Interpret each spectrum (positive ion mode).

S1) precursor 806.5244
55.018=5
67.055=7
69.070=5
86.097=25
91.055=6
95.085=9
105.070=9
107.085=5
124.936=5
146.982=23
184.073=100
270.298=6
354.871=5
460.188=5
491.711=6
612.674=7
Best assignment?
Small ions: 107.085 C8H11+, 105.070 C8H9+, 95.085 C7H11+, 91.055 C7H7+, 86.097 C5H12N+, 69.070 C5H9+, 67.055 C5H7+. Retention time: 553 s.

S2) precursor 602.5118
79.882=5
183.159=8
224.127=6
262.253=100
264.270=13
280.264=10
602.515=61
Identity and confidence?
Probably Cer 36:2;O3, C36H69NO4, as [M+Na]+. Retention time: 561 s.
Peak assignments: 262.253 = C18H32N+; 264.270 = C18H34N+; 280.264 = C18H34NO+; 602.515 = C36H69NNaO4+ (precursor)

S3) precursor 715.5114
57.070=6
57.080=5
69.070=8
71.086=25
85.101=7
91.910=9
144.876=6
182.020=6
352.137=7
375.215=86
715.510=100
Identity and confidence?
Ion formula probably C41H72NaO8+. Retention time: 577 s.
Peak assignments: 57.070 = C4H9+; 69.070 = C5H9+; 71.086 = C5H11+; 85.101 = C6H13+; 375.215 = C20H32NaO5+; 715.510 = C41H72NaO8+ (precursor)

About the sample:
Source: Mus musculus
Instrument: Q Exactive
Preparation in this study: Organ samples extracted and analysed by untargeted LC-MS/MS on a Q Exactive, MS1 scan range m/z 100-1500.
Sample: sex: female; material: brain
Title: ABX 3D Mouse Plates 22-28
Tags: 3DMouse
